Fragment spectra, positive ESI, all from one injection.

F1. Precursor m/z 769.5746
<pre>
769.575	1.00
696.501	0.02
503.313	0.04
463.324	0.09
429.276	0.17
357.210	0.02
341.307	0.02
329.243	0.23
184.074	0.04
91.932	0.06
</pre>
Tentative composition C42H83NaO8P+. This ion alone may not settle the call. (p = 0.56). RT = 6.8 min

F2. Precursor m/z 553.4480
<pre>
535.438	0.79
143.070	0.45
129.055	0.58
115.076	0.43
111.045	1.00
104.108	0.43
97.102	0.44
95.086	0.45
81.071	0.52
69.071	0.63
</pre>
Losses from the precursor: H2O to 535.438. Fragments with one fitting formula: 104.108 C5H14NO+, 97.102 C7H13+, 95.086 C7H11+, 81.071 C6H9+, 69.071 C5H9+. RT = 6.7 min

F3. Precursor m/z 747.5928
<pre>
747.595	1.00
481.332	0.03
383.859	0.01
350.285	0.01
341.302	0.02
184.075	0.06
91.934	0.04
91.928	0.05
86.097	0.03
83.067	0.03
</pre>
Fragments with one fitting formula: 86.097 C5H12N+. RT = 6.6 min

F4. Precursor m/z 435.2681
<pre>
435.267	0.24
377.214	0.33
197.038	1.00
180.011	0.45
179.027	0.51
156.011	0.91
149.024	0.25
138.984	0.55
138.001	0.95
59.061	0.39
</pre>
Fragments with one fitting formula: 59.061 C2H7N2+. RT = 6.5 min

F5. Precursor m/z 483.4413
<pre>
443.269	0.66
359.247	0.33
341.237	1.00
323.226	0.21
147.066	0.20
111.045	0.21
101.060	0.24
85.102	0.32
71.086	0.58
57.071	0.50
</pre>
Ion C30H59O4+, likely [M+H]+ of C30H58O4; structure open. Some main peaks are unassigned, so the spectrum may be mixed. RT = 6.6 min

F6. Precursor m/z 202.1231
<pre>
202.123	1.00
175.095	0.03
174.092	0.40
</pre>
Tentatively 6-ethoxy-2,4-dimethylquinoline, CCOc1ccc2nc(C)cc(C)c2c1 (C13H15NO, [M+H]+). (p = 0.66). RT = 6.6 min.
Structure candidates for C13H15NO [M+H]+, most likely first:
- 6-ethoxy-2,4-dimethylquinoline, CCOc1ccc2nc(C)cc(C)c2c1 66%
- not listed 34%

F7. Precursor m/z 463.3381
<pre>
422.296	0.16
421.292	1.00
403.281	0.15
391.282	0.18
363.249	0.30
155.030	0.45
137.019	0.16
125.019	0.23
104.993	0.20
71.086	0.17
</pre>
Losses from the precursor: C3H6 to 421.292. Fragments with one fitting formula: 71.086 C5H11+. RT = 6.7 min

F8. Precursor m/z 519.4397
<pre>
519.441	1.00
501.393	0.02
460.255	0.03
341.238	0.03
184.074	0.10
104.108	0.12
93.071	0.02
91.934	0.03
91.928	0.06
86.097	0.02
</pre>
Fragments with one fitting formula: 104.108 C5H14NO+, 93.071 C7H9+, 86.097 C5H12N+. RT = 6.7 min

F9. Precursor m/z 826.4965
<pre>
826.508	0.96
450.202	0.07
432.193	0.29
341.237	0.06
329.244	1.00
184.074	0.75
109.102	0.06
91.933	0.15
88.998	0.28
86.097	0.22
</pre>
Fragments with one fitting formula: 109.102 C8H13+, 86.097 C5H12N+. RT = 6.7 min

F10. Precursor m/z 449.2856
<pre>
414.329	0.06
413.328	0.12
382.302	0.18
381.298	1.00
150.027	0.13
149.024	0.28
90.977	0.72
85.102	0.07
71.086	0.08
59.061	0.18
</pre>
Fragments with one fitting formula: 85.102 C6H13+, 71.086 C5H11+, 59.061 C2H7N2+. RT = 6.7 min

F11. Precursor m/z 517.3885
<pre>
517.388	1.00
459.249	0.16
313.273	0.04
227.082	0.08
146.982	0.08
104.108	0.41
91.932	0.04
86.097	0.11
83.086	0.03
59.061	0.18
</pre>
Fragments with one fitting formula: 104.108 C5H14NO+, 86.097 C5H12N+, 83.086 C6H11+, 59.061 C2H7N2+. RT = 6.6 min

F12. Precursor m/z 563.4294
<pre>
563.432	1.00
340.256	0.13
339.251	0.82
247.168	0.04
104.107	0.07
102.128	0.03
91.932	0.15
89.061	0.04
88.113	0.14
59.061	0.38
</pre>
Fragments with one fitting formula: 104.107 C5H14NO+, 89.061 C4H9O2+, 88.113 C5H14N+, 59.061 C2H7N2+. RT = 6.6 min

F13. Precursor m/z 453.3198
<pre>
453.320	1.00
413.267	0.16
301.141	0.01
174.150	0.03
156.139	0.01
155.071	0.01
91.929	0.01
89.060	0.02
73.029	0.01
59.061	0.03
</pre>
Tentative composition C24H46NaO6+. This scan alone may not settle the call. RT = 6.6 min

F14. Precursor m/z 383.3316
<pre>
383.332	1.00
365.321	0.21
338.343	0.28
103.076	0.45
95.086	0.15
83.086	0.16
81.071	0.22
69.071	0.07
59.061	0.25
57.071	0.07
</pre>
Tentative composition C27H43O+. Likely class: Steroids and steroid derivatives. (p = 0.84). RT = 6.6 min.
Structure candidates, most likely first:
- alfacalcidol, C=C1C(=CC=C2CCCC3(C)C2CCC3C(C)CCCC(C)C)CC(O)CC1O as [M+H-H2O]+ 9%
- Calcidiol, C=C1CCC(O)CC1=CC=C1CCCC2(C)C1CCC2C(C)CCCC(C)(C)O as [M+H-H2O]+ 6%
- C=C1CCC=CC1=CC=C1CCCC2(C)C1CCC2C(C)CCCC(C)(C)O as [M+H]+ 3%
- not listed 82%

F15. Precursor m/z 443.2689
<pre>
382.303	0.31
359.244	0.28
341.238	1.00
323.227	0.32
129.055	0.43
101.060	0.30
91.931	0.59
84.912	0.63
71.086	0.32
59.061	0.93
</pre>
Fragments with one fitting formula: 71.086 C5H11+, 59.061 C2H7N2+. RT = 6.6 min

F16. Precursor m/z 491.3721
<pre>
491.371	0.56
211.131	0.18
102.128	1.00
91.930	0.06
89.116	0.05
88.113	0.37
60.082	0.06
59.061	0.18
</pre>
Fragments with one fitting formula: 102.128 C6H16N+, 88.113 C5H14N+, 60.082 C3H10N+, 59.061 C2H7N2+. RT = 6.6 min

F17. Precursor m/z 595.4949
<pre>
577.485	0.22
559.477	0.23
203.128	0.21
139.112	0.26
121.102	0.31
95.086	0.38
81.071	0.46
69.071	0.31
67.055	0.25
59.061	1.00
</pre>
Fragments: 95.086 C7H11+, 81.071 C6H9+, 69.071 C5H9+. Tentative composition C36H67O6+. (p = 0.88). RT = 6.6 min

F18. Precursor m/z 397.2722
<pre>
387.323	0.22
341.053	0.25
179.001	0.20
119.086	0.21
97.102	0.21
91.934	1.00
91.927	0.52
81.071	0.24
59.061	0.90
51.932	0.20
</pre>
Composition C21H42KO4+; not identified further. This ion alone may not settle the call. Some main peaks are unassigned, so the spectrum may be mixed. RT = 6.6 min

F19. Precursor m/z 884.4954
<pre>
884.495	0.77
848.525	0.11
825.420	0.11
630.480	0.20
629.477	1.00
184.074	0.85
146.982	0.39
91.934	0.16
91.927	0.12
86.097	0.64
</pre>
Losses from the precursor: HCl to 848.525. Fragments with one fitting formula: 86.097 C5H12N+. RT = 6.5 min

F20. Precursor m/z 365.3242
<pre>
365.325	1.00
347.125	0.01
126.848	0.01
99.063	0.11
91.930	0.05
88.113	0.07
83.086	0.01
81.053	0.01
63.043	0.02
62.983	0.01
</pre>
Fragments with one fitting formula: 88.113 C5H14N+, 83.086 C6H11+. RT = 6.6 min

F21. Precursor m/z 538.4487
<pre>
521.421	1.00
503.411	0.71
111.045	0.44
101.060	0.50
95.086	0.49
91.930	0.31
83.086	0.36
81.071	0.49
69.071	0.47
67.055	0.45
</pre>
Ion C32H60NO5+, likely [M+NH4]+ of C32H56O5; structure open. This scan alone may not settle the call. (p = 0.71). RT = 6.7 min

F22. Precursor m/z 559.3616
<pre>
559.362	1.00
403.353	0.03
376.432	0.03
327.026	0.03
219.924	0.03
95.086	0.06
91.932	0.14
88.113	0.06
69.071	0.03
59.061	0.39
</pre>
Fragments with one fitting formula: 95.086 C7H11+, 88.113 C5H14N+, 69.071 C5H9+, 59.061 C2H7N2+. RT = 6.5 min

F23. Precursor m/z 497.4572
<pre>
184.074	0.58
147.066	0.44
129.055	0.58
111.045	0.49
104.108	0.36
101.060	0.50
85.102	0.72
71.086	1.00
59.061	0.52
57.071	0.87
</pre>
Fragments with one fitting formula: 104.108 C5H14NO+, 85.102 C6H13+, 71.086 C5H11+, 59.061 C2H7N2+, 57.071 C4H9+. RT = 6.5 min

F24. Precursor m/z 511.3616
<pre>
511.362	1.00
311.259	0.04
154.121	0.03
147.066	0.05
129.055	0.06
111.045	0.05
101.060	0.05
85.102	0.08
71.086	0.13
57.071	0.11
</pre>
Fragments with one fitting formula: 85.102 C6H13+, 71.086 C5H11+, 57.071 C4H9+. RT = 6.7 min

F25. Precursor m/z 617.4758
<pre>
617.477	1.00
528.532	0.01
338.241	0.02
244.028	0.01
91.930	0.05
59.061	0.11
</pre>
Tentative composition C36H66NaO6+. This scan alone may not settle the call. RT = 6.5 min

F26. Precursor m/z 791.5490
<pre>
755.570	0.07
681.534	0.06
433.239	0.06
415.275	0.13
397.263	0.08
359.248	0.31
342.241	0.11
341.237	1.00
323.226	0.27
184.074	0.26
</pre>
Tentative composition C44H81NaO8P+. This ion alone may not settle the call. (p = 0.68). RT = 6.6 min

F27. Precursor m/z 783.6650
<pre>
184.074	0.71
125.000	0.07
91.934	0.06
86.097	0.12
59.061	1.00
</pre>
Fragments with one fitting formula: 86.097 C5H12N+, 59.061 C2H7N2+. RT = 6.6 min

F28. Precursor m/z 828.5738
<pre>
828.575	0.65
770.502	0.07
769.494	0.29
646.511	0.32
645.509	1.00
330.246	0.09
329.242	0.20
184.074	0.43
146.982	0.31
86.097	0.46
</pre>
Tentatively the lipid PC 35:1;O2 (C43H84NO10P, [M+Na]+). (p = 0.57). RT = 6.7 min

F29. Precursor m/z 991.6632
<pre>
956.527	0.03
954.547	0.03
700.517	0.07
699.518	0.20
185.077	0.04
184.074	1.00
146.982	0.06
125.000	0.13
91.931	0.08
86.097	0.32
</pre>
Likely the lipid LPC 16:0 (C24H50NO7P, [2M+H]+). This ion alone may not settle the call. (p = 0.80). RT = 6.6 min

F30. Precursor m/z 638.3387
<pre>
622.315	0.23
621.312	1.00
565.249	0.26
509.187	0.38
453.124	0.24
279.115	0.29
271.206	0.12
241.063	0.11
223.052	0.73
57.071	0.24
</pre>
Fragments: 621.312 C33H51O7P2+, 565.249 C29H43O7P2+, 509.187 C25H35O7P2+. Tentatively CC(C)(C)c1ccc(OP2OCC3(CO2)COP(=O)(Oc2ccc(C(C)(C)C)cc2C(C)(C)C)OC3)c(C(C)(C)C)c1 (C33H50O7P2, [M+NH4]+). (p = 0.55). RT = 6.7 min.
Structure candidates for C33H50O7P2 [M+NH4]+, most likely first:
- CC(C)(C)c1ccc(OP2OCC3(CO2)COP(=O)(Oc2ccc(C(C)(C)C)cc2C(C)(C)C)OC3)c(C(C)(C)C)c1 55%
- not listed 45%

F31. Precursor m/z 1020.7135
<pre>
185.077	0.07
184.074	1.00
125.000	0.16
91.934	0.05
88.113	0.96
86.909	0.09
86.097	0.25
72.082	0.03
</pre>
Fragments with one fitting formula: 88.113 C5H14N+, 86.097 C5H12N+. RT = 6.5 min

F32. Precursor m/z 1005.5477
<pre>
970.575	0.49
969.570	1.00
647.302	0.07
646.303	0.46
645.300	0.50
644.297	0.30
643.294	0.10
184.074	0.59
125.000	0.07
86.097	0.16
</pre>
Losses from the precursor: HCl to 969.570. Fragments with one fitting formula: 86.097 C5H12N+. RT = 6.7 min

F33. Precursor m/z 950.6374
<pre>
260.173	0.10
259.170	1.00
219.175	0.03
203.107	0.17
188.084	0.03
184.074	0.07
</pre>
Fragment formulas: 259.170 C17H23O2+, 203.107 C13H15O2+. Tentative composition C56H88NO11+. (p = 0.51). RT = 6.6 min

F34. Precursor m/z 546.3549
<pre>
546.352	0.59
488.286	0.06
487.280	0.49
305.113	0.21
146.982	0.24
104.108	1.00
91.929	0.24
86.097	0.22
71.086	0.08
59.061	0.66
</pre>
Fragments: 487.280 C23H45NaO7P+, 146.982 C2H5NaO4P+, 104.108 C5H14NO+. Tentatively the lipid LPC 18:0 (C26H54NO7P, [M+Na]+). (p = 0.70). RT = 6.6 min

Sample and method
Mass spectrometer: Q-Exactive
Study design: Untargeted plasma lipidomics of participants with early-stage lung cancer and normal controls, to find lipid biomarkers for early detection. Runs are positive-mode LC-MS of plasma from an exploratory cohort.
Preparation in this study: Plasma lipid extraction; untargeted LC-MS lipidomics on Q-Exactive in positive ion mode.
Sample: run type: pooled QC
Project: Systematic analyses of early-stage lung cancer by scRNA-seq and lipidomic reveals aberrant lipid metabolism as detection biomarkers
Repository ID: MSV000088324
